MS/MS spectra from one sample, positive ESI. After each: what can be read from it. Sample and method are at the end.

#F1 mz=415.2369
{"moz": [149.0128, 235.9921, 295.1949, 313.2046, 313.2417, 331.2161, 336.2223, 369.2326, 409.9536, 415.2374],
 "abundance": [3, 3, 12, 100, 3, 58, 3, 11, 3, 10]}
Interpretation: Mass differences fit CH2O2 to 369.2326. Candidate ion formulas, none certain: C19H35N4O4S+ (score 0.46, explains 86%). Retention time: 457 s.

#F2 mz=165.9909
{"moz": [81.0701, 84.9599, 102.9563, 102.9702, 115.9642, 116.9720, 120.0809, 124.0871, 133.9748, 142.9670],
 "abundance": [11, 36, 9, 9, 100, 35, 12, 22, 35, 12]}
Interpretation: Likely inorganic or metal-containing ion. Retention time: 454 s.

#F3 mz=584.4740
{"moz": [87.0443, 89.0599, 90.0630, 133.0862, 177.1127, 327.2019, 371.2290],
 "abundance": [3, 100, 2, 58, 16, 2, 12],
 "assignment": ["", "C4H9O2+", "", "C6H13O3+", "C8H17O4+", "", "C16H35O9+"]}
Interpretation: Tentatively CCCCCCCCCCCCCCOCCOCCOCCOCCOCCOCCOCCOCCO or a related isomer (C30H62O9, [M+NH4]+). Likely class: Organooxygen compounds. Retention time: 461 s.
Candidates for C30H62O9 [M+NH4]+, with the chance of each: 0.60 CCCCCCCCCCCCCCOCCOCCOCCOCCOCCOCCOCCOCCO | 0.40 other

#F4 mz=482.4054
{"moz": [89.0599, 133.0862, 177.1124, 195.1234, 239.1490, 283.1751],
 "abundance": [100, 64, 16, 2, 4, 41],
 "assignment": ["", "", "", "", "C10H23O6+", "C12H27O7+"]}
Interpretation: Ion C25H56NO7+, likely [M+NH4]+ of C25H52O7; structure open. Likely class: Organooxygen compounds. Retention time: 442 s.
Candidates for C25H52O7 [M+NH4]+, with the chance of each: 0.27 CCCCCCCCCCCCCOCCOCCOCCOCCOCCOCCO | 0.08 CCCCCCCCCCCC(C)OCCOCCOCCOCCOCCOCCO (in silico) | 0.65 other

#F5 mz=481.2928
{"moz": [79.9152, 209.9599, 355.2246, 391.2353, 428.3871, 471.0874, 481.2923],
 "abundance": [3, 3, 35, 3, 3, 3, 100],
 "assignment": ["", "", "C21H32NaO3+", "", "", "", "precursor"]}
Interpretation: Ion formula probably C28H42NaO5+. This ion alone may not settle the call. Retention time: 464 s.

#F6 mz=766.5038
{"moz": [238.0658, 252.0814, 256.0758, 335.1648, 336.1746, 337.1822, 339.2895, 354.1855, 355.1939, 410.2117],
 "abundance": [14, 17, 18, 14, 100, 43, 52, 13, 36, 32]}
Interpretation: Unassigned. Retention time: 467 s.

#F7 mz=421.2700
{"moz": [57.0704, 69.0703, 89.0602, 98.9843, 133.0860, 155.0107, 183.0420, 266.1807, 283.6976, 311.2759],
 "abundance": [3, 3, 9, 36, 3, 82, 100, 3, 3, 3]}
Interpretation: By mass alone: 89.0602 C4H9O2+. Candidate ion formulas, none certain: C21H42O6P+ (score 0.27, explains 77%). Retention time: 448 s.

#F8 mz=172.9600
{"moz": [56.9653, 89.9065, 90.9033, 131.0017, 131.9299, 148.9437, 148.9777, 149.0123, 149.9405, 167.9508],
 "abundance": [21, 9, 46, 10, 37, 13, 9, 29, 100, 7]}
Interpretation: Likely inorganic or metal-containing ion. Retention time: 473 s.

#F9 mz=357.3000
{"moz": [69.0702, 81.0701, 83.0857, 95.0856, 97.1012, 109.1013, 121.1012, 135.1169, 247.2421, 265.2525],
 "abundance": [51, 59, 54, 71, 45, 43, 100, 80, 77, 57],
 "assignment": ["C5H9+", "C6H9+", "C6H11+", "C7H11+", "C7H13+", "C8H13+", "C9H13+", "C10H15+", "C18H31+", "C18H33O+ (loss of C3H8O3)"]}
Interpretation: A weak lead: MG 18:1, C21H40O4, [M+H]+. Retention time: 468 s.

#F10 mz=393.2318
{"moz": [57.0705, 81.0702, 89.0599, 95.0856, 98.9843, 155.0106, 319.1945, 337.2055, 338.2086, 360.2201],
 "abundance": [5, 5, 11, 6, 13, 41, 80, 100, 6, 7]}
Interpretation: By mass alone: 95.0856 C7H11+, 89.0599 C4H9O2+. Retention time: 444 s.

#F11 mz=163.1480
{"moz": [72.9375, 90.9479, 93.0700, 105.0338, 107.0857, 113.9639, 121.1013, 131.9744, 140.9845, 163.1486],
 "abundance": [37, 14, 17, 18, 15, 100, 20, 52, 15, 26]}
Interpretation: Ion formula probably C12H19+. Some main peaks are unassigned, so the spectrum may be mixed. Retention time: 451 s.

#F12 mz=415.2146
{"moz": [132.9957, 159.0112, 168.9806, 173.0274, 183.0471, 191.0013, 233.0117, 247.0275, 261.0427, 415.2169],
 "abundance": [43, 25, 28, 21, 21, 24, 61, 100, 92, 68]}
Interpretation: Likely calcium adduct ion: CaC15H39N2O6S+. Retention time: 468 s.

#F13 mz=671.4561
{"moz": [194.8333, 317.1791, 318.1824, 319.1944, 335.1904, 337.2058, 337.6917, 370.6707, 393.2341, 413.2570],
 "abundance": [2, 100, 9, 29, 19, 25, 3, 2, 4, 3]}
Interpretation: Candidate ion formulas, none certain: C37H69O6P2+ (score 0.49, explains 81%). Retention time: 448 s.

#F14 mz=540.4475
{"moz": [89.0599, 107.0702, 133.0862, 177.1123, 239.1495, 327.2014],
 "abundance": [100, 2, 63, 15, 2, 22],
 "assignment": ["", "", "", "", "", "C14H31O8+"]}
Interpretation: Tentatively CCCCCCCCCCCCCCOCCOCCOCCOCCOCCOCCOCCO or a related isomer (C28H58O8, [M+NH4]+). Likely class: Organooxygen compounds. Retention time: 462 s.
Candidates for C28H58O8 [M+NH4]+, with the chance of each: 0.61 CCCCCCCCCCCCCCOCCOCCOCCOCCOCCOCCOCCO | 0.39 other

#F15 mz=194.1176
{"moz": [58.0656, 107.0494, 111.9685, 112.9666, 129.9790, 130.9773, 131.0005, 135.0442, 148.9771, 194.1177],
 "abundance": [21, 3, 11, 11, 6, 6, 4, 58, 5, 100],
 "assignment": ["C3H8N+", "C7H7O+ (loss of C4H9NO)", "", "", "", "", "", "C8H7O2+ (loss of C3H9N)", "", "precursor"]}
Interpretation: Ion C11H16NO2+, likely [M]+ of C11H16NO2; structure open. Retention time: 462 s.
Candidates for C11H16NO2 [M]+, with the chance of each: 0.51 (4-carboxyphenyl)methyl-trimethylazanium, C[N+](C)(C)Cc1ccc(C(=O)O)cc1 | 0.49 other

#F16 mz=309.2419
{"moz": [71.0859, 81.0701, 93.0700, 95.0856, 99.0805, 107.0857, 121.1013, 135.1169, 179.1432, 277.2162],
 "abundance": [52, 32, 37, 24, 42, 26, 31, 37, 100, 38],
 "assignment": ["C5H11+", "C6H9+", "C7H9+", "C7H11+", "C6H11O+", "C8H11+", "C9H13+", "C10H15+", "C12H19O+", "C18H29O2+ (loss of CH4O)"]}
Interpretation: A weak lead: FA 18:3;O methyl ester, C19H32O3, [M+H]+. Retention time: 447 s.

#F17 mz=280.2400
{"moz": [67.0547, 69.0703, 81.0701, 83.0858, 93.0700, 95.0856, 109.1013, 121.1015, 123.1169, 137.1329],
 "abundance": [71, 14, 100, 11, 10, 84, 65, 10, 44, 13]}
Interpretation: By mass alone: 137.1329 C10H17+, 123.1169 C9H15+, 121.1015 C9H13+, 109.1013 C8H13+, 95.0856 C7H11+, 93.0700 C7H9+, 83.0858 C6H11+, 81.0701 C6H9+, 69.0703 C5H9+, 67.0547 C5H7+. Retention time: 449 s.

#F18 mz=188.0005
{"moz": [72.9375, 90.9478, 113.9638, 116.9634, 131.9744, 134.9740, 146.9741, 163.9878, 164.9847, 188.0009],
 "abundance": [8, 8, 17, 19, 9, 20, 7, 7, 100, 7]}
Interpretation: Likely inorganic or metal-containing ion. Retention time: 448 s.

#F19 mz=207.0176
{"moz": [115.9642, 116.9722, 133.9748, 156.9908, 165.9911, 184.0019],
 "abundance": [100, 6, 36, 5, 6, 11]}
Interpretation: Likely inorganic or metal-containing ion. This scan alone may not settle the call. Retention time: 458 s.

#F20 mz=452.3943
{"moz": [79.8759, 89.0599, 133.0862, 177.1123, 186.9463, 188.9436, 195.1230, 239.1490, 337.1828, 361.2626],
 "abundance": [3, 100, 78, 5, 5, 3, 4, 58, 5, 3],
 "assignment": ["", "", "", "", "", "", "", "C10H23O6+", "", ""]}
Interpretation: [M+NH4]+ of C24H50O6; probably CCCCCCCCCCCCCCOCCOCCOCCOCCOCCO or a near isomer. Likely class: Organooxygen compounds. Retention time: 465 s.
Candidates for C24H50O6 [M+NH4]+, with the chance of each: 0.74 CCCCCCCCCCCCCCOCCOCCOCCOCCOCCO | 0.26 other

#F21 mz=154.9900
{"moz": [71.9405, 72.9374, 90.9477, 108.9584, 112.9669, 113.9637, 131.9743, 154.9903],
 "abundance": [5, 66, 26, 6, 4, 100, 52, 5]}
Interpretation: Likely inorganic or metal-containing ion. Retention time: 463 s.

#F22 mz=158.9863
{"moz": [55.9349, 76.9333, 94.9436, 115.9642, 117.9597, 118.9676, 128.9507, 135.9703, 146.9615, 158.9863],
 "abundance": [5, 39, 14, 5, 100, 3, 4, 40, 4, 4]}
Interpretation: Likely inorganic or metal-containing ion. Retention time: 462 s.

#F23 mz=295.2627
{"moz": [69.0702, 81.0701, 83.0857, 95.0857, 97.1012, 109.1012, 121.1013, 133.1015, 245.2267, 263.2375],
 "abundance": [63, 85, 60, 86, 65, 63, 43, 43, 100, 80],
 "assignment": ["C5H9+", "C6H9+", "C6H11+", "C7H11+", "C7H13+", "C8H13+", "C9H13+", "C10H13+", "C18H29+ (loss of CH6O2)", "C18H31O+ (loss of CH4O)"]}
Interpretation: A weak lead: FA 18:1;O methyl ester, C19H36O3, [M+H-H2O]+. Retention time: 451 s.

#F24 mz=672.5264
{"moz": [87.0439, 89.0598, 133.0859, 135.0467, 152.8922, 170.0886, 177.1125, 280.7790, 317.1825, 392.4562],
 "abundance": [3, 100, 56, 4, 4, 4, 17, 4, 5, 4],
 "assignment": ["", "C4H9O2+", "C6H13O3+", "", "", "", "C8H17O4+", "", "", ""]}
Interpretation: Tentatively CCCCCCCCCCCCCCOCCOCCOCCOCCOCCOCCOCCOCCOCCOCCO or a related isomer (C34H70O11, [M+NH4]+). Likely class: Organooxygen compounds. Retention time: 459 s.
Candidates for C34H70O11 [M+NH4]+, with the chance of each: 0.68 CCCCCCCCCCCCCCOCCOCCOCCOCCOCCOCCOCCOCCOCCOCCO | 0.32 other

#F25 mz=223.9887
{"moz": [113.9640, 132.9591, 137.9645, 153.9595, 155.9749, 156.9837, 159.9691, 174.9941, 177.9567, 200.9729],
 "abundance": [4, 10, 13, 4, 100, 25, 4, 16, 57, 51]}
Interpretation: Likely inorganic or metal-containing ion. Retention time: 459 s.

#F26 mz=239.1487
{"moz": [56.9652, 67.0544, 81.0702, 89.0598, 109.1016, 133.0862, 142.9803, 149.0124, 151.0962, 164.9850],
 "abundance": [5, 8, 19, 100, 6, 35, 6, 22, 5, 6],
 "assignment": ["", "C5H7+", "C6H9+", "C4H9O2+", "C8H13+", "C6H13O3+", "", "", "C6H15O4+ (loss of C4H8O2)", ""]}
Interpretation: Tentatively pentaethylene glycol, OCCOCCOCCOCCOCCO (C10H22O6, [M+H]+). Retention time: 444 s.
Candidates for C10H22O6 [M+H]+, with the chance of each: 0.60 pentaethylene glycol, OCCOCCOCCOCCOCCO | 0.40 other

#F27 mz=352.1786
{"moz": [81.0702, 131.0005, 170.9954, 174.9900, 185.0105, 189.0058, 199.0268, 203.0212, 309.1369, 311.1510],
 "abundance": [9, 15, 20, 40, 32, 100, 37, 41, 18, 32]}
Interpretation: Likely metal adduct ion. Retention time: 460 s.

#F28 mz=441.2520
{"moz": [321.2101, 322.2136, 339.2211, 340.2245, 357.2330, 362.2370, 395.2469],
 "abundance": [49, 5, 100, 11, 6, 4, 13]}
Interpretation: Mass differences fit CH2O2 to 395.2469. Candidate ion formulas, none certain: C21H37N4O4S+ (score 0.15, explains 93%). Retention time: 466 s.

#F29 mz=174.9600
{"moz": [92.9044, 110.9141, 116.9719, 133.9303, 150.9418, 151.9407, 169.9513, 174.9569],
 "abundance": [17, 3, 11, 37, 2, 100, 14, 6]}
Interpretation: Likely inorganic or metal-containing ion. Retention time: 470 s.

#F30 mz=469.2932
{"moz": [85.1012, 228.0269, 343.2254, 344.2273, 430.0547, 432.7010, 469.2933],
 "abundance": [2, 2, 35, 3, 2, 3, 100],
 "assignment": ["C6H13+", "", "C20H32NaO3+", "", "", "", "precursor"]}
Interpretation: Ion formula probably C27H42NaO5+. This scan alone may not settle the call. Retention time: 461 s.

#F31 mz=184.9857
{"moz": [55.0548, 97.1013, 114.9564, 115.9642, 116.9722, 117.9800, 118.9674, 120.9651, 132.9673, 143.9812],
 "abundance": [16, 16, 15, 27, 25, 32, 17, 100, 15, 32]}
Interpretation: Likely inorganic or metal-containing ion. Retention time: 454 s.

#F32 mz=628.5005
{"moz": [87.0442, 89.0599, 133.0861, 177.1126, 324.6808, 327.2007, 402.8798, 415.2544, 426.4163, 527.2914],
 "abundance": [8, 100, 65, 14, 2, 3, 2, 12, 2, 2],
 "assignment": ["C4H7O2+", "C4H9O2+", "C6H13O3+", "C8H17O4+", "", "", "", "C18H39O10+", "", ""]}
Interpretation: Tentatively CCCCCCCCCCCCCCOCCOCCOCCOCCOCCOCCOCCOCCOCCO or a related isomer (C32H66O10, [M+NH4]+). Likely class: Organooxygen compounds. Retention time: 460 s.
Candidates for C32H66O10 [M+NH4]+, with the chance of each: 0.66 CCCCCCCCCCCCCCOCCOCCOCCOCCOCCOCCOCCOCCOCCO | 0.34 other

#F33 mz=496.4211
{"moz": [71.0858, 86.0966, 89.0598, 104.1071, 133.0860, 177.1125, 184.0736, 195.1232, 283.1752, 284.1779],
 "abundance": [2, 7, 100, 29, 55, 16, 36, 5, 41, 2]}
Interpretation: By mass alone: 133.0860 C6H13O3+, 104.1071 C5H14NO+, 89.0598 C4H9O2+, 86.0966 C5H12N+. Often a marker: 133.0860 (polyethylene glycol unit), 104.1071 (choline), 89.0598 (polyethylene glycol unit); isomers are possible. Retention time: 464 s.

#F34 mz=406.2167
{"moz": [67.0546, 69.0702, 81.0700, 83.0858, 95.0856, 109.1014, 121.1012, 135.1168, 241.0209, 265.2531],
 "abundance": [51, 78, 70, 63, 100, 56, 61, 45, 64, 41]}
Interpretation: By mass alone: 135.1168 C10H15+, 121.1012 C9H13+, 109.1014 C8H13+, 95.0856 C7H11+, 83.0858 C6H11+, 81.0700 C6H9+, 69.0702 C5H9+, 67.0546 C5H7+. Candidate ion formulas, none certain: C21H32N3O3S+ (score 0.08, explains 77%). Retention time: 466 s.

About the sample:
Organism or sample type: Mus musculus
Instrument: Q Exactive
Method: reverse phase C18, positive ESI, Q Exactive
Material: stomach
Extract: methanol-water (1:1)
Data set: ABX 3D Mouse Plates 1-16
Keywords: 3DMouse
